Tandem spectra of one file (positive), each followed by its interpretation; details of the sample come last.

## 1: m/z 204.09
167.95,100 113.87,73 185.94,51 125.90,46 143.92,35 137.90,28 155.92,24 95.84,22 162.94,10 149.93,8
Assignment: Ion formula probably C8H14NO5+. This spectrum alone may not be enough to confirm it. Elutes at 1841 s. CE 35.

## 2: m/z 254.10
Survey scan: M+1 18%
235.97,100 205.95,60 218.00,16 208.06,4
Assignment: Ion formula probably C12H16NO5+. This spectrum alone may not be enough to confirm it. Elutes at 1850 s. CE 35.

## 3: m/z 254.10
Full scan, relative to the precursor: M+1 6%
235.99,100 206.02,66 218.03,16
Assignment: Ion formula probably C12H16NO5+. This spectrum alone may not be enough to confirm it. Elutes at 1854 s. CE 35.

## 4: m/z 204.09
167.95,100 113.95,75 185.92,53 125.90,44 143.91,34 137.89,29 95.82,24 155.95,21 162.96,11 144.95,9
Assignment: Ion formula probably C8H14NO5+. This spectrum alone may not be enough to confirm it. Elutes at 1868 s. CE 35.

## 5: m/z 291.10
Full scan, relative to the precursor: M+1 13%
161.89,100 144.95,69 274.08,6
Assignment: Ion formula probably C11H19N2O5S+. This spectrum alone may not be enough to confirm it. Elutes at 1924 s. CE 35.

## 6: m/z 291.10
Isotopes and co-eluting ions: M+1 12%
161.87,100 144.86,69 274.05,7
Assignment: Ion formula probably C11H19N2O5S+. This spectrum alone may not be enough to confirm it. Elutes at 1928 s. CE 35.

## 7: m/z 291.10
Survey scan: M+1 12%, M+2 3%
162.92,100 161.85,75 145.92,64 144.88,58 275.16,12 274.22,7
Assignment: Ion formula probably C11H19N2O5S+. This spectrum alone may not be enough to confirm it. Elutes at 1943 s. CE 35.

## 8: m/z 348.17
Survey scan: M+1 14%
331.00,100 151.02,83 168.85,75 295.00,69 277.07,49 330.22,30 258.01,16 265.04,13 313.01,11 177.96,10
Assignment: Ion formula probably C15H26NO8+. This spectrum alone may not be enough to confirm it. Elutes at 1952 s. CE 35.

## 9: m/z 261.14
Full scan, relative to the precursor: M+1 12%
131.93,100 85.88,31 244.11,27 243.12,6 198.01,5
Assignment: Ion formula probably C11H21N2O5+. This spectrum alone may not be enough to confirm it. Elutes at 1961 s. CE 35.

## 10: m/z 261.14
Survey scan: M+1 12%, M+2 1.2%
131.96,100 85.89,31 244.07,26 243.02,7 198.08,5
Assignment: Ion formula probably C11H21N2O5+. This spectrum alone may not be enough to confirm it. Elutes at 1965 s. CE 35.

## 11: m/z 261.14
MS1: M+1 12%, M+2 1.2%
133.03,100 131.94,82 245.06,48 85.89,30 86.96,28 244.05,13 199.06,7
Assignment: Ion formula probably C11H21N2O5+. This spectrum alone may not be enough to confirm it. Elutes at 1965 s. CE 35.

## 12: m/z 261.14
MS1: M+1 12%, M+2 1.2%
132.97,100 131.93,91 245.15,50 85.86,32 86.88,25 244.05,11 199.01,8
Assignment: Ion formula probably C11H21N2O5+. This spectrum alone may not be enough to confirm it. Elutes at 1969 s. CE 35.

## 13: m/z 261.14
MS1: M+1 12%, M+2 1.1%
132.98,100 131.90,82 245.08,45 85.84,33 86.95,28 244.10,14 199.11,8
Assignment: Ion formula probably C11H21N2O5+. This spectrum alone may not be enough to confirm it. Elutes at 1973 s. CE 35.

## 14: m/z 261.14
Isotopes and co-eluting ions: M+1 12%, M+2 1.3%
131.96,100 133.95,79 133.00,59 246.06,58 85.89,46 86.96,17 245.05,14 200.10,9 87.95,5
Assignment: Ion formula probably C11H21N2O5+. This spectrum alone may not be enough to confirm it. Elutes at 1985 s. CE 35.

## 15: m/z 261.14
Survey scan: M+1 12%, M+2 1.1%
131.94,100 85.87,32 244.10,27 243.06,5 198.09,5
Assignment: Ion formula probably C11H21N2O5+. This spectrum alone may not be enough to confirm it. Elutes at 1995 s. CE 35.

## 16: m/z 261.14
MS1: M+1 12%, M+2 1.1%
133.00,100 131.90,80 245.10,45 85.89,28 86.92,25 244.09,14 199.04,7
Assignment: Ion formula probably C11H21N2O5+. This spectrum alone may not be enough to confirm it. Elutes at 1996 s. CE 35.

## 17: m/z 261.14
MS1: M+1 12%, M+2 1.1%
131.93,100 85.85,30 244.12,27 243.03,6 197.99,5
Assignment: Ion formula probably C11H21N2O5+. This spectrum alone may not be enough to confirm it. Elutes at 1999 s. CE 35.

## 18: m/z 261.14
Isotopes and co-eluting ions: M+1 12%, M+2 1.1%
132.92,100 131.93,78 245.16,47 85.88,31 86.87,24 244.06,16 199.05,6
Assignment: Ion formula probably C11H21N2O5+. This spectrum alone may not be enough to confirm it. Elutes at 1999 s. CE 35.

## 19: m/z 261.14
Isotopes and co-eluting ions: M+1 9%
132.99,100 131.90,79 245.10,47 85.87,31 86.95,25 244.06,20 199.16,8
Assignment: Ion formula probably C11H21N2O5+. This spectrum alone may not be enough to confirm it. Elutes at 2004 s. CE 35.

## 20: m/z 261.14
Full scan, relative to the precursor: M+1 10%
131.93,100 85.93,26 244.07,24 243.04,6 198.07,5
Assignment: Ion formula probably C11H21N2O5+. This spectrum alone may not be enough to confirm it. Elutes at 2026 s. CE 35.

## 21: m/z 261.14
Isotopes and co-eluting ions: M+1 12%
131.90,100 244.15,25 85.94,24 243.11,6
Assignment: Ion formula probably C11H21N2O5+. This spectrum alone may not be enough to confirm it. Elutes at 2031 s. CE 35.

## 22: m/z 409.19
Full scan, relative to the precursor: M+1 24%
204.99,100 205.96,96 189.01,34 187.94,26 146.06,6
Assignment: Ion formula probably C22H25N4O4+. This spectrum alone may not be enough to confirm it. Elutes at 2036 s. CE 35.

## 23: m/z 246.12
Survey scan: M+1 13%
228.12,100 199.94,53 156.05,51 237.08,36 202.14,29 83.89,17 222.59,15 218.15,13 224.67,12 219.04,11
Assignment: Ion formula probably C13H16N3O2+. This spectrum alone may not be enough to confirm it. Elutes at 2039 s. CE 35.

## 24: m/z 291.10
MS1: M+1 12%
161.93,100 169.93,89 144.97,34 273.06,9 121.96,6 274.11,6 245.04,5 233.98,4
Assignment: Ion formula probably C11H19N2O5S+. This spectrum alone may not be enough to confirm it. Elutes at 2039 s. CE 35.

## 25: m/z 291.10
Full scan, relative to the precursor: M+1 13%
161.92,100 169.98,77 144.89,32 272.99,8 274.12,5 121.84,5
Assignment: Ion formula probably C11H19N2O5S+. This spectrum alone may not be enough to confirm it. Elutes at 2042 s. CE 35.

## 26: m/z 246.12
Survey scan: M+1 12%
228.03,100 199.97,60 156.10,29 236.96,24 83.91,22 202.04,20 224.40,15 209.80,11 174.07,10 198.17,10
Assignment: Ion formula probably C13H16N3O2+. This spectrum alone may not be enough to confirm it. Elutes at 2046 s. CE 35.

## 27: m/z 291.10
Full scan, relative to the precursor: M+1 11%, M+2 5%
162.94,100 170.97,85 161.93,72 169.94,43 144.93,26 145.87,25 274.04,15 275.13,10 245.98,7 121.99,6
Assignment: Ion formula probably C11H19N2O5S+. This spectrum alone may not be enough to confirm it. Elutes at 2047 s. CE 35.

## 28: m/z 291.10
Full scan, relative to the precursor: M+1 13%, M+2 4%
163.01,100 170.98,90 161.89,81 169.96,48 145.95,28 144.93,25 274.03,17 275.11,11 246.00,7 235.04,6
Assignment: Ion formula probably C11H19N2O5S+. This spectrum alone may not be enough to confirm it. Elutes at 2050 s. CE 35.

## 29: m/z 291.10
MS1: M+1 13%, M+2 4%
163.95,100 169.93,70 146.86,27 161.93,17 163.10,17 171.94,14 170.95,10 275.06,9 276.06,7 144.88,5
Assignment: Ion formula probably C11H19N2O5S+. This spectrum alone may not be enough to confirm it. Elutes at 2051 s. CE 35.

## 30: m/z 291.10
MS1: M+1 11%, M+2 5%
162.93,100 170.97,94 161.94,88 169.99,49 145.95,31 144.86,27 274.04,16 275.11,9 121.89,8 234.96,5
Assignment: Ion formula probably C11H19N2O5S+. This spectrum alone may not be enough to confirm it. Elutes at 2054 s. CE 35.

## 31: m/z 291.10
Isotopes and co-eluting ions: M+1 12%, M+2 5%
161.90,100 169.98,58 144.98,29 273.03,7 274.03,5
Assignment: Ion formula probably C11H19N2O5S+. This spectrum alone may not be enough to confirm it. Elutes at 2071 s. CE 35.

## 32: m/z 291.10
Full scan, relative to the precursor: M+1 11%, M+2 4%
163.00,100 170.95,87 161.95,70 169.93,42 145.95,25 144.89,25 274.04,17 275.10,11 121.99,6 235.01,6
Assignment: Ion formula probably C11H19N2O5S+. This spectrum alone may not be enough to confirm it. Elutes at 2076 s. CE 35.

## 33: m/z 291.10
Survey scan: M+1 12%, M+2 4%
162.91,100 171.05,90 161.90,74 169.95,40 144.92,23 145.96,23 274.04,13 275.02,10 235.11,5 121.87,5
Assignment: Ion formula probably C11H19N2O5S+. This spectrum alone may not be enough to confirm it. Elutes at 2079 s. CE 35.

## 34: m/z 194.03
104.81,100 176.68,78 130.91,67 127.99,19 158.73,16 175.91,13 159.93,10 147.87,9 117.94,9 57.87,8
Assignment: Ion formula probably C6H12NO2S2+. This spectrum alone may not be enough to confirm it. Elutes at 2080 s. CE 35.

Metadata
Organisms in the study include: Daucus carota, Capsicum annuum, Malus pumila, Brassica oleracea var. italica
MS platform: LTQ-FT (Thermo Fisher Scientific)
Sample: organism: Allium cepa; isolate: KDRI2022_SE62_KP012; tissue: peeled bulb
Title: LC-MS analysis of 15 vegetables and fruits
